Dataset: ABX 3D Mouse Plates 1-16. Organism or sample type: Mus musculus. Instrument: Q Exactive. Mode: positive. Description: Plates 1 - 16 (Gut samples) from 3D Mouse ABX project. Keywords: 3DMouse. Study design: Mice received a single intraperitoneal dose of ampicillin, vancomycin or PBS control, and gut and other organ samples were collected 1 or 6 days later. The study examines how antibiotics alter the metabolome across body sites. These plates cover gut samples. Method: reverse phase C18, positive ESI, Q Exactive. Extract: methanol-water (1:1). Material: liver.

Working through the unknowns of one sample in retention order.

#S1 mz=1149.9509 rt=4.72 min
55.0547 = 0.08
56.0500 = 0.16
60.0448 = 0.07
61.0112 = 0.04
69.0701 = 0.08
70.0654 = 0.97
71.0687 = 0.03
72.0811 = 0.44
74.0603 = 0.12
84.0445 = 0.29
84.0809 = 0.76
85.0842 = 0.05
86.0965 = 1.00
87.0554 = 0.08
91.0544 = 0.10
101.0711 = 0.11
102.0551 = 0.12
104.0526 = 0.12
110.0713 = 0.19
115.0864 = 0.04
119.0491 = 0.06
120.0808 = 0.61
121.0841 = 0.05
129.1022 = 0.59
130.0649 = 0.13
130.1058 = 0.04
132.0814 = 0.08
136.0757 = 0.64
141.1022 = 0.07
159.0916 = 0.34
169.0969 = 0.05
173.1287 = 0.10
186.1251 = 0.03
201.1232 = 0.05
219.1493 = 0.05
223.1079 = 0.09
By mass alone: 173.1287 C8H17N2O2+, 159.0916 C10H11N2+, 141.1022 C7H13N2O+, 136.0757 C8H10NO+, 132.0814 C9H10N+, 130.0649 C9H8N+, 129.1022 C6H13N2O+, 120.0808 C8H10N+, 110.0713 C5H8N3+, 102.0551 C4H8NO2+, 101.0711 C4H9N2O+, 91.0544 C7H7+, 87.0554 C3H7N2O+, 86.0965 C5H12N+, 84.0809 C5H10N+, 84.0445 C4H6NO+, 74.0603 C3H8NO+, 72.0811 C4H10N+, 70.0654 C4H8N+, 69.0701 C5H9+, 60.0448 C2H6NO+, 56.0500 C3H6N+, 55.0547 C4H7+. Possible markers: 159.0916 (tryptophan immonium), 136.0757 (tyrosine immonium), 120.0808 (phenylalanine immonium). No confident formula. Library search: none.

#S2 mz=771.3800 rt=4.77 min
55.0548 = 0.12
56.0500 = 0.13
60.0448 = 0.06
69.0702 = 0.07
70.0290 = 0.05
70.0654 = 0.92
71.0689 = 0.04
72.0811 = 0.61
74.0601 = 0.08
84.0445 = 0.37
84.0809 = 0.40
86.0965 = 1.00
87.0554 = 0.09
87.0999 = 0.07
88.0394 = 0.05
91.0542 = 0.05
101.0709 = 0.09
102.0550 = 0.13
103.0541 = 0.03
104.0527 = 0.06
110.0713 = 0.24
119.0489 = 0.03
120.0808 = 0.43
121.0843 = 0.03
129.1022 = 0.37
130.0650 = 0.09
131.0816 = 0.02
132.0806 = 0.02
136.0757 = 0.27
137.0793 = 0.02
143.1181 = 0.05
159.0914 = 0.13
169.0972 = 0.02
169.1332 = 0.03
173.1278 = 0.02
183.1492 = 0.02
By mass alone: 159.0914 C10H11N2+, 143.1181 C7H15N2O+, 136.0757 C8H10NO+, 130.0650 C9H8N+, 129.1022 C6H13N2O+, 120.0808 C8H10N+, 110.0713 C5H8N3+, 102.0550 C4H8NO2+, 101.0709 C4H9N2O+, 87.0554 C3H7N2O+, 86.0965 C5H12N+, 84.0809 C5H10N+, 84.0445 C4H6NO+, 74.0601 C3H8NO+, 72.0811 C4H10N+, 70.0654 C4H8N+, 69.0702 C5H9+, 60.0448 C2H6NO+, 56.0500 C3H6N+, 55.0548 C4H7+. Possible markers: 136.0757 (tyrosine immonium), 120.0808 (phenylalanine immonium), 110.0713 (histidine immonium). No confident formula. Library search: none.

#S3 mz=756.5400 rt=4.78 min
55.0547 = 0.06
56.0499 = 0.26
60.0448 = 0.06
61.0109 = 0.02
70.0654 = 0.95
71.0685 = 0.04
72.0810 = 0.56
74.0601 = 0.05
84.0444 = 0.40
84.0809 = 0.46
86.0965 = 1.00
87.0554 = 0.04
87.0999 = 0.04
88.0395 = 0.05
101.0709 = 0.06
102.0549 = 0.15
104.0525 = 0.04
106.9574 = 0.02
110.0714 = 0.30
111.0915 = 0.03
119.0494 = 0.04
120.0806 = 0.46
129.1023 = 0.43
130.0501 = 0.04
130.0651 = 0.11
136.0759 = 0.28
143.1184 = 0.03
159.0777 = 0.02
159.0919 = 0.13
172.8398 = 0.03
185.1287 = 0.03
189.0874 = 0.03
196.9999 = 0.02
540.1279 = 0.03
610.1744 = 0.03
By mass alone: 159.0919 C10H11N2+, 136.0759 C8H10NO+, 130.0651 C9H8N+, 129.1023 C6H13N2O+, 120.0806 C8H10N+, 110.0714 C5H8N3+, 102.0549 C4H8NO2+, 101.0709 C4H9N2O+, 88.0395 C3H6NO2+, 86.0965 C5H12N+, 84.0809 C5H10N+, 84.0444 C4H6NO+, 72.0810 C4H10N+, 70.0654 C4H8N+, 60.0448 C2H6NO+, 56.0499 C3H6N+, 55.0547 C4H7+. Possible markers: 136.0759 (tyrosine immonium), 120.0806 (phenylalanine immonium), 110.0714 (histidine immonium). No confident formula. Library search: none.

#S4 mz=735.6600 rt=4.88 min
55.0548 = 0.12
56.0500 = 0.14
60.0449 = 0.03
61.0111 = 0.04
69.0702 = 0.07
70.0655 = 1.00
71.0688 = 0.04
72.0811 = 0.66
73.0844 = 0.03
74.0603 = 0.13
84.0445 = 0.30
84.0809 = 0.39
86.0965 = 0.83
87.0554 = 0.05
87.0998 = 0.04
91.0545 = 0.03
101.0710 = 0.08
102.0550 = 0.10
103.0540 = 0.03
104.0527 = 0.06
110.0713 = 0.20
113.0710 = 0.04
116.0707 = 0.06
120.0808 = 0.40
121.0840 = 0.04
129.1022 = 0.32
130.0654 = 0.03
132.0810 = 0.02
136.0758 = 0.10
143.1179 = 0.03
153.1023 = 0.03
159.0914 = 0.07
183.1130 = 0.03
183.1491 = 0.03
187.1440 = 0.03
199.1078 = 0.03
By mass alone: 159.0914 C10H11N2+, 136.0758 C8H10NO+, 129.1022 C6H13N2O+, 120.0808 C8H10N+, 116.0707 C5H10NO2+, 110.0713 C5H8N3+, 102.0550 C4H8NO2+, 101.0710 C4H9N2O+, 87.0554 C3H7N2O+, 86.0965 C5H12N+, 84.0809 C5H10N+, 84.0445 C4H6NO+, 74.0603 C3H8NO+, 72.0811 C4H10N+, 70.0655 C4H8N+, 69.0702 C5H9+, 56.0500 C3H6N+, 55.0548 C4H7+. Possible markers: 120.0808 (phenylalanine immonium), 110.0713 (histidine immonium), 86.0965 (leucine or isoleucine immonium). Candidate ion formulas, none certain: C45H87N2O5+ 0.36. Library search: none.

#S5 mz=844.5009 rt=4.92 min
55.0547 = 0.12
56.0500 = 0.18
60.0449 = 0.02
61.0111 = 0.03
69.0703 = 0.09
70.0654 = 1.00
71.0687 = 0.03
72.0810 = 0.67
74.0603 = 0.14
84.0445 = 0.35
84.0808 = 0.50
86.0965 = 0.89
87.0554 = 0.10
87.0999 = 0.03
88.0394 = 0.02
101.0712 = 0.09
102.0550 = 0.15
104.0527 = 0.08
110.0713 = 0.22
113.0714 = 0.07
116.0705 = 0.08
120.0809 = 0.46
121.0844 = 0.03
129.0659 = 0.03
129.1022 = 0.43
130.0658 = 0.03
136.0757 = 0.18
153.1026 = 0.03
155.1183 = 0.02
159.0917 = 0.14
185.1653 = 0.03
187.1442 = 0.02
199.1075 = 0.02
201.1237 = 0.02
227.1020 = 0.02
By mass alone: 159.0917 C10H11N2+, 136.0757 C8H10NO+, 129.1022 C6H13N2O+, 120.0809 C8H10N+, 116.0705 C5H10NO2+, 113.0714 C5H9N2O+, 110.0713 C5H8N3+, 102.0550 C4H8NO2+, 101.0712 C4H9N2O+, 87.0554 C3H7N2O+, 86.0965 C5H12N+, 84.0808 C5H10N+, 84.0445 C4H6NO+, 74.0603 C3H8NO+, 72.0810 C4H10N+, 70.0654 C4H8N+, 69.0703 C5H9+, 56.0500 C3H6N+, 55.0547 C4H7+. Possible markers: 136.0757 (tyrosine immonium), 120.0809 (phenylalanine immonium), 110.0713 (histidine immonium). No confident formula. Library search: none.

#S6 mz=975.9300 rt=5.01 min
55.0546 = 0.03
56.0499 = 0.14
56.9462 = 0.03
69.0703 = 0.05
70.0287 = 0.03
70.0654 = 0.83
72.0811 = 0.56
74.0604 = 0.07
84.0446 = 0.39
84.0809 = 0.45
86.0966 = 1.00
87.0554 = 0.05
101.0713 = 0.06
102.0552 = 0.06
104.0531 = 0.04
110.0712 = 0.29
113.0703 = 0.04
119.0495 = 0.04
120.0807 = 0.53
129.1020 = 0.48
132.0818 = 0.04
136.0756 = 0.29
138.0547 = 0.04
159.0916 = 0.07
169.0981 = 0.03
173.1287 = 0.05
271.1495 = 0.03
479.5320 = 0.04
By mass alone: 173.1287 C8H17N2O2+, 159.0916 C10H11N2+, 136.0756 C8H10NO+, 120.0807 C8H10N+, 110.0712 C5H8N3+, 102.0552 C4H8NO2+, 101.0713 C4H9N2O+, 87.0554 C3H7N2O+, 86.0966 C5H12N+, 84.0809 C5H10N+, 84.0446 C4H6NO+, 74.0604 C3H8NO+, 72.0811 C4H10N+, 70.0654 C4H8N+, 56.0499 C3H6N+. Possible markers: 136.0756 (tyrosine immonium), 120.0807 (phenylalanine immonium), 110.0712 (histidine immonium). No confident formula. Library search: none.

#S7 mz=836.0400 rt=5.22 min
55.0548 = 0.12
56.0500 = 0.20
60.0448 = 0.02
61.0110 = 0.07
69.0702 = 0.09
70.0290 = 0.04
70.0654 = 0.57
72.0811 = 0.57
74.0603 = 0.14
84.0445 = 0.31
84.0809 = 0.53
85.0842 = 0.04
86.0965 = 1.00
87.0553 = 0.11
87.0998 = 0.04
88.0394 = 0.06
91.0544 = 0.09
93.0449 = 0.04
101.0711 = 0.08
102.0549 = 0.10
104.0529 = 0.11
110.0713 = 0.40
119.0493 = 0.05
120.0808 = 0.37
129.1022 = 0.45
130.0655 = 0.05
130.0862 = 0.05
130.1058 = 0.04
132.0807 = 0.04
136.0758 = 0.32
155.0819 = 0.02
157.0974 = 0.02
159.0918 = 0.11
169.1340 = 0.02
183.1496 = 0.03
By mass alone: 159.0918 C10H11N2+, 136.0758 C8H10NO+, 130.0655 C9H8N+, 129.1022 C6H13N2O+, 120.0808 C8H10N+, 110.0713 C5H8N3+, 102.0549 C4H8NO2+, 101.0711 C4H9N2O+, 91.0544 C7H7+, 88.0394 C3H6NO2+, 87.0553 C3H7N2O+, 86.0965 C5H12N+, 84.0809 C5H10N+, 84.0445 C4H6NO+, 74.0603 C3H8NO+, 72.0811 C4H10N+, 70.0654 C4H8N+, 69.0702 C5H9+, 56.0500 C3H6N+, 55.0548 C4H7+. Possible markers: 136.0758 (tyrosine immonium), 120.0808 (phenylalanine immonium), 110.0713 (histidine immonium). No confident formula. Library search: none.

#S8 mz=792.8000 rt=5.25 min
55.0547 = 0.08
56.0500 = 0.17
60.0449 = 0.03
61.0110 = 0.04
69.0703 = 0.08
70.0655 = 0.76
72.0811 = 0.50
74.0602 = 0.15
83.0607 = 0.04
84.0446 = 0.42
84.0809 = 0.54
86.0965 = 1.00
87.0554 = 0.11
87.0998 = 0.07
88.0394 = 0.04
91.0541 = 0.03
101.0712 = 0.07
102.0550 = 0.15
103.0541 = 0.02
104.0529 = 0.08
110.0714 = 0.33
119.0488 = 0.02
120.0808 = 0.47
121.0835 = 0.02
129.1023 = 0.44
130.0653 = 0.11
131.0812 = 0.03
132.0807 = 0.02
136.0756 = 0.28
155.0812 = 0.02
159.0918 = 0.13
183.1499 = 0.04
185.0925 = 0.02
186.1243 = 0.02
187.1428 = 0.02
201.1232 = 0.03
By mass alone: 159.0918 C10H11N2+, 136.0756 C8H10NO+, 130.0653 C9H8N+, 129.1023 C6H13N2O+, 120.0808 C8H10N+, 110.0714 C5H8N3+, 102.0550 C4H8NO2+, 101.0712 C4H9N2O+, 87.0554 C3H7N2O+, 86.0965 C5H12N+, 84.0809 C5H10N+, 84.0446 C4H6NO+, 74.0602 C3H8NO+, 72.0811 C4H10N+, 70.0655 C4H8N+, 69.0703 C5H9+, 56.0500 C3H6N+, 55.0547 C4H7+. Possible markers: 136.0756 (tyrosine immonium), 120.0808 (phenylalanine immonium), 110.0714 (histidine immonium). No confident formula. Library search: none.

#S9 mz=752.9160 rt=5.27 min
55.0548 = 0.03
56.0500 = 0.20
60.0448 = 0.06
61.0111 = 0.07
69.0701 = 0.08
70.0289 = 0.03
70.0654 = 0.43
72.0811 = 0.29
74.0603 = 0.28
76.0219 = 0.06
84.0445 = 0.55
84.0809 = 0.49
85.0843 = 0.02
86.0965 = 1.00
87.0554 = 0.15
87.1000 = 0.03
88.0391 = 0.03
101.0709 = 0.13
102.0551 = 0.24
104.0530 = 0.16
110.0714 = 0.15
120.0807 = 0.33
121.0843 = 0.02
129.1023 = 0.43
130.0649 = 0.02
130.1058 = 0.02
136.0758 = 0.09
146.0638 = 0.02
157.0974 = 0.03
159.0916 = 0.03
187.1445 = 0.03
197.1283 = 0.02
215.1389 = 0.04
By mass alone: 136.0758 C8H10NO+, 129.1023 C6H13N2O+, 120.0807 C8H10N+, 110.0714 C5H8N3+, 102.0551 C4H8NO2+, 101.0709 C4H9N2O+, 87.0554 C3H7N2O+, 86.0965 C5H12N+, 84.0809 C5H10N+, 84.0445 C4H6NO+, 74.0603 C3H8NO+, 72.0811 C4H10N+, 70.0654 C4H8N+, 69.0701 C5H9+, 60.0448 C2H6NO+, 56.0500 C3H6N+. Possible markers: 120.0807 (phenylalanine immonium), 110.0714 (histidine immonium), 86.0965 (leucine or isoleucine immonium). No confident formula. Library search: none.

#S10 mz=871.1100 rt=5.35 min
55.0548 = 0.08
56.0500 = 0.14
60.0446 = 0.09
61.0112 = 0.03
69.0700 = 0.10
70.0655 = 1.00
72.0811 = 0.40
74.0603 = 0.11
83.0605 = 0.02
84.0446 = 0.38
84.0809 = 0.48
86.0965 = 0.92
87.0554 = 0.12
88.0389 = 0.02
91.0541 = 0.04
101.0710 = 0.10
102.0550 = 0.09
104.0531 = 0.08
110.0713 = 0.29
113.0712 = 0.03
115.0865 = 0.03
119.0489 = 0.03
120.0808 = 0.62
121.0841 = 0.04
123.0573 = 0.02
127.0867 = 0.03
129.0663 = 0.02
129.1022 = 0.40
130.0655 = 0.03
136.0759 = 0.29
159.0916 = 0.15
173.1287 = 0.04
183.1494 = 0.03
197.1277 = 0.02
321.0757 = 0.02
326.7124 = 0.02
By mass alone: 159.0916 C10H11N2+, 136.0759 C8H10NO+, 129.1022 C6H13N2O+, 120.0808 C8H10N+, 110.0713 C5H8N3+, 102.0550 C4H8NO2+, 101.0710 C4H9N2O+, 87.0554 C3H7N2O+, 86.0965 C5H12N+, 84.0809 C5H10N+, 84.0446 C4H6NO+, 74.0603 C3H8NO+, 72.0811 C4H10N+, 70.0655 C4H8N+, 69.0700 C5H9+, 60.0446 C2H6NO+, 56.0500 C3H6N+, 55.0548 C4H7+. Possible markers: 159.0916 (tryptophan immonium), 136.0759 (tyrosine immonium), 120.0808 (phenylalanine immonium). No confident formula. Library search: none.

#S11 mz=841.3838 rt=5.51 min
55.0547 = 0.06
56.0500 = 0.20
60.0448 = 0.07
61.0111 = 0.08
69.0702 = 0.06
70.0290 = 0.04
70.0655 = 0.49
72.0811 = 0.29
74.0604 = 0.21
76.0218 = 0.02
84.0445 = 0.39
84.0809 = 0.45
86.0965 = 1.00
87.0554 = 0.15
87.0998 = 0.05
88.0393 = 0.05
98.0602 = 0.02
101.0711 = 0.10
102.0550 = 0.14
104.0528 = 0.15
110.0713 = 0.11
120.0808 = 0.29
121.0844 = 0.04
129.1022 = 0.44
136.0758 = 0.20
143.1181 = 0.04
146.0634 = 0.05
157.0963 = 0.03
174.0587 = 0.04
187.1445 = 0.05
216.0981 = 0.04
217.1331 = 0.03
By mass alone: 136.0758 C8H10NO+, 129.1022 C6H13N2O+, 120.0808 C8H10N+, 110.0713 C5H8N3+, 102.0550 C4H8NO2+, 101.0711 C4H9N2O+, 87.0554 C3H7N2O+, 86.0965 C5H12N+, 84.0809 C5H10N+, 84.0445 C4H6NO+, 74.0604 C3H8NO+, 72.0811 C4H10N+, 70.0655 C4H8N+, 69.0702 C5H9+, 60.0448 C2H6NO+, 56.0500 C3H6N+, 55.0547 C4H7+. Possible markers: 136.0758 (tyrosine immonium), 120.0808 (phenylalanine immonium), 86.0965 (leucine or isoleucine immonium). No confident formula. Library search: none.

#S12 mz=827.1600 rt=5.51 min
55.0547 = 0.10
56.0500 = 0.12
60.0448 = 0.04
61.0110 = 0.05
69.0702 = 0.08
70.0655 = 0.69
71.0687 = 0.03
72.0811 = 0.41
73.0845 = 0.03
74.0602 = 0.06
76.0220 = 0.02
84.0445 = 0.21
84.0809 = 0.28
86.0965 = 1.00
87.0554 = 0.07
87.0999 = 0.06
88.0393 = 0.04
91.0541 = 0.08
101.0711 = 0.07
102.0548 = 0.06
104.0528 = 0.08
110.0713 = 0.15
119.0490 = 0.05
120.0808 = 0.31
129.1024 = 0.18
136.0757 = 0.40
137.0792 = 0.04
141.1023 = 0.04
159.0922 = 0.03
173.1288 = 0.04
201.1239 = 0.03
By mass alone: 136.0757 C8H10NO+, 129.1024 C6H13N2O+, 120.0808 C8H10N+, 110.0713 C5H8N3+, 102.0548 C4H8NO2+, 101.0711 C4H9N2O+, 91.0541 C7H7+, 87.0554 C3H7N2O+, 86.0965 C5H12N+, 84.0809 C5H10N+, 84.0445 C4H6NO+, 74.0602 C3H8NO+, 72.0811 C4H10N+, 70.0655 C4H8N+, 69.0702 C5H9+, 56.0500 C3H6N+, 55.0547 C4H7+. Possible markers: 136.0757 (tyrosine immonium), 120.0808 (phenylalanine immonium), 86.0965 (leucine or isoleucine immonium). No confident formula. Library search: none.

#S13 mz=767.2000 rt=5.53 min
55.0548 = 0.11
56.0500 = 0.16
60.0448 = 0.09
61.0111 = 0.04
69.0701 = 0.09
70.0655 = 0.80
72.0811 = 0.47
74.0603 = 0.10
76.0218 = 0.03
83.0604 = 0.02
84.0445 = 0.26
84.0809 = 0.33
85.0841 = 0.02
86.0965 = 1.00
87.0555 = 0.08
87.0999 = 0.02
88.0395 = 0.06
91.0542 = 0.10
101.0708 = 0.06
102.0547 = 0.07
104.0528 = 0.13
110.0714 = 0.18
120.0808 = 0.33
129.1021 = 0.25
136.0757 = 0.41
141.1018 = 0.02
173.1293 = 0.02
By mass alone: 136.0757 C8H10NO+, 120.0808 C8H10N+, 110.0714 C5H8N3+, 102.0547 C4H8NO2+, 101.0708 C4H9N2O+, 91.0542 C7H7+, 88.0395 C3H6NO2+, 87.0555 C3H7N2O+, 86.0965 C5H12N+, 84.0809 C5H10N+, 84.0445 C4H6NO+, 74.0603 C3H8NO+, 72.0811 C4H10N+, 70.0655 C4H8N+, 69.0701 C5H9+, 60.0448 C2H6NO+, 56.0500 C3H6N+, 55.0548 C4H7+. Possible markers: 136.0757 (tyrosine immonium), 120.0808 (phenylalanine immonium), 110.0714 (histidine immonium). No confident formula. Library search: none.

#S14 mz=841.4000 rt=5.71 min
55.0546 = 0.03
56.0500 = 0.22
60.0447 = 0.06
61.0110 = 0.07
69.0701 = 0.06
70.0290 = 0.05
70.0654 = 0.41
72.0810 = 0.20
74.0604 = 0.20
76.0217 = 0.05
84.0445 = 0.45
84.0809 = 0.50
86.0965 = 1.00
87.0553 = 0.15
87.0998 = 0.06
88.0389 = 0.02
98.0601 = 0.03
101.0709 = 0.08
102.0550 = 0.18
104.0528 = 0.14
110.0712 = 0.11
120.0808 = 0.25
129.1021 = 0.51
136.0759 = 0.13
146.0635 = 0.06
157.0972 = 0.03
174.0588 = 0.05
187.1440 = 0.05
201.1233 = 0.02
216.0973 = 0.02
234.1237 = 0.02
By mass alone: 136.0759 C8H10NO+, 129.1021 C6H13N2O+, 120.0808 C8H10N+, 110.0712 C5H8N3+, 102.0550 C4H8NO2+, 101.0709 C4H9N2O+, 87.0553 C3H7N2O+, 86.0965 C5H12N+, 84.0809 C5H10N+, 84.0445 C4H6NO+, 74.0604 C3H8NO+, 72.0810 C4H10N+, 70.0654 C4H8N+, 69.0701 C5H9+, 60.0447 C2H6NO+, 56.0500 C3H6N+. Possible markers: 120.0808 (phenylalanine immonium), 86.0965 (leucine or isoleucine immonium), 84.0809 (lysine or pipecolate immonium). No confident formula. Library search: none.

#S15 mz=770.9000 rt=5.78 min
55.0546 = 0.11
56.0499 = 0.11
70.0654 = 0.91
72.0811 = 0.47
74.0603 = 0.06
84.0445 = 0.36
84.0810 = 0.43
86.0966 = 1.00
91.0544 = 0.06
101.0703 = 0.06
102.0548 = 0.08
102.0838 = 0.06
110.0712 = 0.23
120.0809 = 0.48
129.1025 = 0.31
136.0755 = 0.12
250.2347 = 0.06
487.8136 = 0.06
By mass alone: 129.1025 C6H13N2O+, 120.0809 C8H10N+, 110.0712 C5H8N3+, 102.0548 C4H8NO2+, 101.0703 C4H9N2O+, 91.0544 C7H7+, 86.0966 C5H12N+, 84.0810 C5H10N+, 84.0445 C4H6NO+, 74.0603 C3H8NO+, 72.0811 C4H10N+, 70.0654 C4H8N+, 56.0499 C3H6N+, 55.0546 C4H7+. Possible markers: 120.0809 (phenylalanine immonium), 110.0712 (histidine immonium), 86.0966 (leucine or isoleucine immonium). No confident formula. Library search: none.

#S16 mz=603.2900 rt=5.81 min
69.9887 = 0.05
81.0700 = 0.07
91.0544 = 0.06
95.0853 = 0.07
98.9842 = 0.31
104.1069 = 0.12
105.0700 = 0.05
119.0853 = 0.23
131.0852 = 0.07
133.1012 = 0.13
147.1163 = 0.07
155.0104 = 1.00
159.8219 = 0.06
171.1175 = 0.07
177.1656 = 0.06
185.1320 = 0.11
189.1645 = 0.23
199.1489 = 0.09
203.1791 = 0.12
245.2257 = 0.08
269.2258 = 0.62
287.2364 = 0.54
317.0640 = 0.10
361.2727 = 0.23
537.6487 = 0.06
Best ion formula, uncertain: C29H48O11P+.
Peak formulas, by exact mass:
- 361.2727 C23H37O3+
- 317.0640 C9H18O10P+
- 287.2364 C20H31O+
- 269.2258 C20H29+
- 245.2257 C18H29+
- 203.1791 C15H23+
- 199.1489 C15H19+
- 189.1645 C14H21+
- 185.1320 C14H17+
- 171.1175 C13H15+
- 155.0104 C3H8O5P+
- 147.1163 C11H15+
- 133.1012 C10H13+
- 131.0852 C10H11+
- 119.0853 C9H11+
- 105.0700 C8H9+
- 98.9842 H4O4P+
- 95.0853 C7H11+
- 91.0544 C7H7+
- 81.0700 C6H9+
